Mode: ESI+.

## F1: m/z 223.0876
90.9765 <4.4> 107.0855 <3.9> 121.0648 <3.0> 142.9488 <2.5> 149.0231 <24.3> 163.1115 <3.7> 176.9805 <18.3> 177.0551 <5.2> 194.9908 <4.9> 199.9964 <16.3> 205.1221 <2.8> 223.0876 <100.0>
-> Small ions: 163.1115 C11H15O+, 121.0648 C8H9O+, 107.0855 C8H11+. No confident formula. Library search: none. Eluted at 6.0 min.

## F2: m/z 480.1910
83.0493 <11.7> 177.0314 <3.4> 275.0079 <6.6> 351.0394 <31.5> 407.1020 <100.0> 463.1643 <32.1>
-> Losses from the precursor: NH3 to 463.1643. Ion formula probably C20H36NO8P2+. Confidence 0.64. Eluted at 10.0 min.
Candidates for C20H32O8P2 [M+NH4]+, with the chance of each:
COP1(=O)OCC2(CO1)COP(=O)(Oc1ccc(C(C)(C)C)cc1C(C)(C)C)OC2 (in silico) 0.12
other 0.88

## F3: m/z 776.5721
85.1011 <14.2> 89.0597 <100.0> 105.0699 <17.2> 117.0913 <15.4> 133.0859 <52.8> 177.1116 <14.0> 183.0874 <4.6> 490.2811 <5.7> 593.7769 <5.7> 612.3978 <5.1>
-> Likely formula C38H78O14 ([M+NH4]+, ion C38H82NO14+). Class: Organooxygen compounds. Confidence 0.87. Eluted at 10.8 min.
Candidates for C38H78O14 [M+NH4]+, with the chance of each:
CCCCCCCCCCCCOCCOCCOCCOCCOCCOCCOCCOCCOCCOCCOCCOCCOCCO 0.30
other 0.70

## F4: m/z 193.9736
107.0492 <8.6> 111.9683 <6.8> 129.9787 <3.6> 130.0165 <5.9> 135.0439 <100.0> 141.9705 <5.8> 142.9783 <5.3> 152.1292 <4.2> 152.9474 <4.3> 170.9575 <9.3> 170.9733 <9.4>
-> Likely inorganic or metal-containing ion. Confidence 0.80. Eluted at 4.6 min.

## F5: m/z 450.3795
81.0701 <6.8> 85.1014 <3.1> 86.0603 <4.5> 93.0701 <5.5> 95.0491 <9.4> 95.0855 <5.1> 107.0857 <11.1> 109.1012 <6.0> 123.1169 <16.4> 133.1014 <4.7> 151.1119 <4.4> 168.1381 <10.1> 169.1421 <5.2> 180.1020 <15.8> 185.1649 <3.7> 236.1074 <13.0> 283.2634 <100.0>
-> Likely formula C24H48O6 ([M+NH4]+, ion C24H52NO6+). Some main peaks are unassigned, so the spectrum may be mixed. Eluted at 11.5 min.

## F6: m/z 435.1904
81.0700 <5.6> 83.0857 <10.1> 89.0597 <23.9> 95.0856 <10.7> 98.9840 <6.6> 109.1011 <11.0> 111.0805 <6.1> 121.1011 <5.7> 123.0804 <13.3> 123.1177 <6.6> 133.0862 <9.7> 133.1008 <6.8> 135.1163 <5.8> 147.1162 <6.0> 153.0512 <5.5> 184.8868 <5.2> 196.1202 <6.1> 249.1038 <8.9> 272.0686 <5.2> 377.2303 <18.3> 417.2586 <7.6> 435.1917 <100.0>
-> Small ions: 123.0804 C8H11O+, 109.1011 C8H13+, 89.0597 C4H9O2+. No confident formula. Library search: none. Eluted at 10.5 min.

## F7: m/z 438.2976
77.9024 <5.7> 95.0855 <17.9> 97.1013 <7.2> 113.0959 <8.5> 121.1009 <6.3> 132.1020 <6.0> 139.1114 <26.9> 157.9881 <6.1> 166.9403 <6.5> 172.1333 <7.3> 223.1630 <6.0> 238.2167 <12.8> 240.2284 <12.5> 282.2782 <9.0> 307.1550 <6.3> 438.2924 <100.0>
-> Small ions: 139.1114 C9H15O+, 113.0959 C7H13O+, 95.0855 C7H11+. Candidate ion formulas, none certain: C21H45NO6P+, score 0.50. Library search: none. Eluted at 11.8 min.

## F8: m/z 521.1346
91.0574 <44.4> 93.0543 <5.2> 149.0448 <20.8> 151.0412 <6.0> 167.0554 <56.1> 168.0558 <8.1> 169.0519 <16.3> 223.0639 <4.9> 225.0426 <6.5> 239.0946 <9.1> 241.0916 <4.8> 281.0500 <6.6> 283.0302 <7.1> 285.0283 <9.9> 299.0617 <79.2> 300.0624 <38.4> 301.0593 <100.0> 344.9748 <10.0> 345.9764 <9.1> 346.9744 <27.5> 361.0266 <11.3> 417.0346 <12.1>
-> Small ions: 149.0448 C5H9O5+, 93.0543 C3H9O3+. No confident formula. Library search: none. Eluted at 12.2 min.

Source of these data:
Source given for the study: environmental samples
Mass spectrometer: Q Exactive
Sample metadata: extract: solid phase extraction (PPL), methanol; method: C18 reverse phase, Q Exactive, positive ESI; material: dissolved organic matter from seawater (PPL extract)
Title: Lab ETNP 2017 and 2018
Tags: DOM, marine metabolomes
